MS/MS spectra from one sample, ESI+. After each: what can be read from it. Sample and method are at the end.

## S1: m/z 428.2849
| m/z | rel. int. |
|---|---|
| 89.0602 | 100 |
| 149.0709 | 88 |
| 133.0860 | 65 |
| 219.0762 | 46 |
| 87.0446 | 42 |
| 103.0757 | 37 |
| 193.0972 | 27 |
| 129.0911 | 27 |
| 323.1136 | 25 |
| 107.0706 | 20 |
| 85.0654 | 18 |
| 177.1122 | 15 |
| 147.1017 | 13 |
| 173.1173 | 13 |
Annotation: Best ion formula, uncertain: C19H42NO9+. Confidence 0.89. It comes off at 177 s.
Peak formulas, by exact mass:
  85.0654 C5H9O+
  87.0446 C4H7O2+
  89.0602 C4H9O2+
  103.0757 C5H11O2+
  107.0706 C4H11O3+
  129.0911 C7H13O2+
  147.1017 C7H15O3+
  173.1173 C9H17O3+
  177.1122 C8H17O4+

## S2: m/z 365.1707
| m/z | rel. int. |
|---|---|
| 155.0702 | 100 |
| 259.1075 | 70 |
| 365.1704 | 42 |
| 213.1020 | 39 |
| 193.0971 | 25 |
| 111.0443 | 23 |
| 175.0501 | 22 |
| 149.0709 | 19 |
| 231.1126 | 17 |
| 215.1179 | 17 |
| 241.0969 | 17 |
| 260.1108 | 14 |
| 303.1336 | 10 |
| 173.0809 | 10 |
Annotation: C18H25N2O6+; most likely C18H24N2O6 as [M+H]+. No structure assigned. Confidence 0.89. It comes off at 178 s.
Peak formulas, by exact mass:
  111.0443 C6H7O2+
  149.0709 C8H9N2O+
  175.0501 C9H7N2O2+ (loss of C9H18O4)
  193.0971 C10H13N2O2+ (loss of C8H12O4)
  213.1020 C13H13N2O+ (loss of C5H12O5)
  215.1179 C13H15N2O+ (loss of C5H10O5)
  231.1126 C13H15N2O2+ (loss of C5H10O4)
  259.1075 C14H15N2O3+ (loss of C4H10O3)
  303.1336 C16H19N2O4+ (loss of C2H6O2)
  365.1704 precursor

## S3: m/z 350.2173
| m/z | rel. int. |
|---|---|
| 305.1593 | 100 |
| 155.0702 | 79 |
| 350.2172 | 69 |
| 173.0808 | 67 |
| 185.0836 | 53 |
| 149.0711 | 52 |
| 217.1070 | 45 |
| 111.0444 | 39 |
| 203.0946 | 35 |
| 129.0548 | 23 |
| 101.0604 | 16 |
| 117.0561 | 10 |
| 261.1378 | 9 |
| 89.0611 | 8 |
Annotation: Neutral losses: C2H7N to 305.1593. Ranked ion formulas (unconfirmed): C16H32NO7+ 0.51. Under C16H32NO7+: main product ions: 305.1593 C14H25O7+, 217.1070 C10H17O5+, 129.0548 C6H9O3+, 117.0561 C5H9O3+, 111.0444 C6H7O2+, 101.0604 C5H9O2+, 89.0611 C4H9O2+. It comes off at 178 s.

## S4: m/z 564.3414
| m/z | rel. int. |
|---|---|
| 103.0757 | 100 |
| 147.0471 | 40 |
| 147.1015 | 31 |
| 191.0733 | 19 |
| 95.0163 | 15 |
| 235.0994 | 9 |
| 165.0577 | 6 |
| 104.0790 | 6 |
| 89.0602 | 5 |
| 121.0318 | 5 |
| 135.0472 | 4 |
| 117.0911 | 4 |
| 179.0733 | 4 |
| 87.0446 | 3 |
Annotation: Best ion formula, uncertain: C24H54NO11S+. Confidence 0.86. It comes off at 179 s.
Peak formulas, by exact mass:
  89.0602 C4H9O2+
  95.0163 C2H7O2S+
  103.0757 C5H11O2+
  121.0318 C4H9O2S+
  135.0472 C5H11O2S+
  147.0471 C6H11O2S+
  147.1015 C7H15O3+
  165.0577 C6H13O3S+
  191.0733 C8H15O3S+

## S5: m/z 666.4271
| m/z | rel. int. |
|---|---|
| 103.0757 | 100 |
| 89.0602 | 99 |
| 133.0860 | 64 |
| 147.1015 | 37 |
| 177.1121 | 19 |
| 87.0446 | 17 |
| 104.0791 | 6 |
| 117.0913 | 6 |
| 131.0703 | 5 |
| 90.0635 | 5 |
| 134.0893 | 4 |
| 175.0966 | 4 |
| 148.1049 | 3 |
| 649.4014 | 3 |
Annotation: [M+NH4]+ of C29H60O15, probably COCCOCCOCCOCCOCCOCCOCCOCCOCCOCCOCCOCCOCCOCCO. Class: Organooxygen compounds. Confidence 0.72. It comes off at 179 s.
Structure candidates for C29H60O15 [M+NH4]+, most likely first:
  COCCOCCOCCOCCOCCOCCOCCOCCOCCOCCOCCOCCOCCOCCO, p=0.72
  something else, p=0.28
Peak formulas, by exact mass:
  87.0446 C4H7O2+
  89.0602 C4H9O2+
  103.0757 C5H11O2+ from *CCOCCOC
  117.0913 C6H13O2+
  131.0703 C6H11O3+
  147.1015 C7H15O3+ from *CCOCCOCCOC
  177.1121 C8H17O4+

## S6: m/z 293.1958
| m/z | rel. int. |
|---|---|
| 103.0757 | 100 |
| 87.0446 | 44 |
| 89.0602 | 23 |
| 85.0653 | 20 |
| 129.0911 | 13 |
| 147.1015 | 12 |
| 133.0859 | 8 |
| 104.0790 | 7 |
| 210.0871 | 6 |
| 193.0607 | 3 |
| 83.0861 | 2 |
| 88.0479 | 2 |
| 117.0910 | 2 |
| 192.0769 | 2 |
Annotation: C14H29O6+; most likely C14H28O6 as [M+H]+. No structure assigned. Confidence 0.84. It comes off at 180 s.
Structure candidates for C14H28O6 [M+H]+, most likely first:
  C=CCOCCOCCOCCOCCOCCOC, p=0.47
  2,12-dimethyl-1,4,7,10,13,16-hexaoxacyclooctadecane, CC1COCCOCCOCC(C)OCCOCCO1, p=0.03
  something else, p=0.50
Peak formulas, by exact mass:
  85.0653 C5H9O+
  87.0446 C4H7O2+
  89.0602 C4H9O2+
  103.0757 C5H11O2+ (loss of C9H18O4)
  129.0911 C7H13O2+ (loss of C7H16O4)
  147.1015 C7H15O3+ (loss of C7H14O3)

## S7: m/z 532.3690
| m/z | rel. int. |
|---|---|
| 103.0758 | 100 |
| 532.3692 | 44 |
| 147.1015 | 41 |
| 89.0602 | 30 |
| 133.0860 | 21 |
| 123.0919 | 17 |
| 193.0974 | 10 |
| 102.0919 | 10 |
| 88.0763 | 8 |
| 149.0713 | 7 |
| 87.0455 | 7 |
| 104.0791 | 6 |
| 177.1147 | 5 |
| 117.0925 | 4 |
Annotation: Best ion formula, uncertain: C24H54NO11+. Confidence 0.54. It comes off at 181 s.
Structure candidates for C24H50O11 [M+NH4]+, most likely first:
  COCCOCCOCCOCCOCCOCCOCCOCCOCCOCCOC(C)C, p=0.38
  something else, p=0.62
Peak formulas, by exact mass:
  87.0455 C4H7O2+
  89.0602 C4H9O2+
  103.0758 C5H11O2+
  147.1015 C7H15O3+
  532.3692 precursor

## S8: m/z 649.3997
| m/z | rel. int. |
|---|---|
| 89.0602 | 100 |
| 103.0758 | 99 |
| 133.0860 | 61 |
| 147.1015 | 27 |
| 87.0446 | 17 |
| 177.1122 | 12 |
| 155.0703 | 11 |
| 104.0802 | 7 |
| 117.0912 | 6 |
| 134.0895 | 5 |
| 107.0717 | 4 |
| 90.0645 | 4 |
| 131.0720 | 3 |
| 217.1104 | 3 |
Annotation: [M+H]+ of C29H60O15; a weak lead is COCCOCCOCCOCCOCCOCCOCCOCCOCCOCCOCCOCCOCCOCCO or something close to it. Confidence 0.52. It comes off at 181 s.
Structure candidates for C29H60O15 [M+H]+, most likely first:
  COCCOCCOCCOCCOCCOCCOCCOCCOCCOCCOCCOCCOCCOCCO, p=0.40
  something else, p=0.60
Peak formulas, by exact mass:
  87.0446 C4H7O2+
  89.0602 C4H9O2+
  103.0758 C5H11O2+
  107.0717 C4H11O3+
  117.0912 C6H13O2+
  147.1015 C7H15O3+
  177.1122 C8H17O4+

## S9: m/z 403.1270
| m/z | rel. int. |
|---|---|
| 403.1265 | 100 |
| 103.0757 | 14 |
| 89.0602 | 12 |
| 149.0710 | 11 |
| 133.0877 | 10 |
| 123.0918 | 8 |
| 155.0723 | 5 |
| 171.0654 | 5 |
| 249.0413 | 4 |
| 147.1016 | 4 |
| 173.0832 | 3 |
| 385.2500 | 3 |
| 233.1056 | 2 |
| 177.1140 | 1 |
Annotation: Best ion formula, uncertain: C18H24KN2O6+. Another ion of the same compound would help confirm this. Confidence 0.53. It comes off at 181 s.
Peak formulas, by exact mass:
  89.0602 C4H9O2+
  103.0757 C5H11O2+
  123.0918 C7H11N2+
  147.1016 C7H15O3+
  149.0710 C8H9N2O+
  171.0654 C8H11O4+
  177.1140 C8H17O4+
  233.1056 C11H18KN2O+ (loss of C7H6O5)
  249.0413 C12H9O6+ (loss of C6H15KN2)
  403.1265 precursor

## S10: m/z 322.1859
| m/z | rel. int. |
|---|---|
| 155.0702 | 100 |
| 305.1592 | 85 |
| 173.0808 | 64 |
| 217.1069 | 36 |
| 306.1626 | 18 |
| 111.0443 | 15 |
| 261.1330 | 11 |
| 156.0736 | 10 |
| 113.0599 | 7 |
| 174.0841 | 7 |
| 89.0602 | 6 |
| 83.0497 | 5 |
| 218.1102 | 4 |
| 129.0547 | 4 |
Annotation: [M+NH4]+ of C14H24O7; best candidate, uncertain: 1,4,7,10,13-pentaoxacyclononadecane-14,19-dione, O=C1CCCCC(=O)OCCOCCOCCOCCO1. Confidence 0.52. It comes off at 181 s.
Structure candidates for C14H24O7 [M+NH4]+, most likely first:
  1,4,7,10,13-pentaoxacyclononadecane-14,19-dione, O=C1CCCCC(=O)OCCOCCOCCOCCO1, p=0.52
  something else, p=0.48
Peak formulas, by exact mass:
  83.0497 C5H7O+
  89.0602 C4H9O2+
  111.0443 C6H7O2+
  113.0599 C6H9O2+
  129.0547 C6H9O3+ (loss of C8H19NO4)
  217.1069 C10H17O5+ (loss of C4H11NO2)
  261.1330 C12H21O6+ (loss of C2H7NO)
  305.1592 C14H25O7+ (loss of NH3)

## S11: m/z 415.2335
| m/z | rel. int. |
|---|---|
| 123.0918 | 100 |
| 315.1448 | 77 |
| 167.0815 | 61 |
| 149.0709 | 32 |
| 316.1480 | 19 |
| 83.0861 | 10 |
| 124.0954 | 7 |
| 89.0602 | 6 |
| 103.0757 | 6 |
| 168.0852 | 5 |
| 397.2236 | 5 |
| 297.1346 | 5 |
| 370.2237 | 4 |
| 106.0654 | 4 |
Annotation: Best ion formula, uncertain: C22H31N4O4+. Confidence 0.78. It comes off at 182 s.
Peak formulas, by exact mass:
  83.0861 C6H11+
  103.0757 C5H11O2+
  123.0918 C7H11N2+
  149.0709 C8H9N2O+
  167.0815 C8H11N2O2+
  297.1346 C16H17N4O2+ (loss of C6H14O2)
  315.1448 C16H19N4O3+ (loss of C6H12O)
  397.2236 C22H29N4O3+ (loss of H2O)

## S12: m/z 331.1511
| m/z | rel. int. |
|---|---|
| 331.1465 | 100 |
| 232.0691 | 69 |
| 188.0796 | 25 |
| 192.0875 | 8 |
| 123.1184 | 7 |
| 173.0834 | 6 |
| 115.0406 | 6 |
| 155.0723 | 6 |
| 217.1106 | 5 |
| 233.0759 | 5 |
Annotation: Best ion formula, uncertain: C14H28KO6+. Another ion of the same compound would help confirm this. It comes off at 182 s.

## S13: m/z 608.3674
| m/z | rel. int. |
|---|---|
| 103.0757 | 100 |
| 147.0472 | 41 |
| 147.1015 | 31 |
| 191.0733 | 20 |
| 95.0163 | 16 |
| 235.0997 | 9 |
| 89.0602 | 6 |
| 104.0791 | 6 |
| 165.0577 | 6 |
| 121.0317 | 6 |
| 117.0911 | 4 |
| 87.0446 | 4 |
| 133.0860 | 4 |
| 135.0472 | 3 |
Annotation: Best ion formula, uncertain: C26H58NO12S+. Confidence 0.85. It comes off at 183 s.
Peak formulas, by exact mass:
  89.0602 C4H9O2+
  95.0163 C2H7O2S+
  103.0757 C5H11O2+
  117.0911 C6H13O2+
  121.0317 C4H9O2S+
  147.0472 C6H11O2S+
  147.1015 C7H15O3+
  165.0577 C6H13O3S+
  191.0733 C8H15O3S+
  235.0997 C10H19O4S+

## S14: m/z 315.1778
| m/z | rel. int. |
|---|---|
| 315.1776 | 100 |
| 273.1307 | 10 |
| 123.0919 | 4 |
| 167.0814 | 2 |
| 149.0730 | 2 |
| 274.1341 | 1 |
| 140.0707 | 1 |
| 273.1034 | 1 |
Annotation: Composition C14H28NaO6+; not identified further. Another ion of the same compound would help confirm this. It comes off at 183 s.

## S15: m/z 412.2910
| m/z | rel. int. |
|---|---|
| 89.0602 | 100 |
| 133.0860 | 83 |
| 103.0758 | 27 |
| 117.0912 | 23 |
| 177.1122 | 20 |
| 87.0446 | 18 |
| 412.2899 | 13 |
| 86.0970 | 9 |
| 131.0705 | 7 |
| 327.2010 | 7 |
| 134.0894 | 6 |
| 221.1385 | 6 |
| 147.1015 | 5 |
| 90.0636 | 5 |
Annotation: Best ion formula, uncertain: C19H42NO8+. Confidence 0.76. It comes off at 184 s.
Peak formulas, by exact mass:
  87.0446 C4H7O2+
  89.0602 C4H9O2+
  103.0758 C5H11O2+
  117.0912 C6H13O2+
  131.0705 C6H11O3+
  147.1015 C7H15O3+
  177.1122 C8H17O4+
  221.1385 C10H21O5+ (loss of C9H21NO3)
  327.2010 C14H31O8+ (loss of C5H11N)
  412.2899 precursor

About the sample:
Organism or sample type: Homo sapiens
Mass spectrometer: Q Exactive
Study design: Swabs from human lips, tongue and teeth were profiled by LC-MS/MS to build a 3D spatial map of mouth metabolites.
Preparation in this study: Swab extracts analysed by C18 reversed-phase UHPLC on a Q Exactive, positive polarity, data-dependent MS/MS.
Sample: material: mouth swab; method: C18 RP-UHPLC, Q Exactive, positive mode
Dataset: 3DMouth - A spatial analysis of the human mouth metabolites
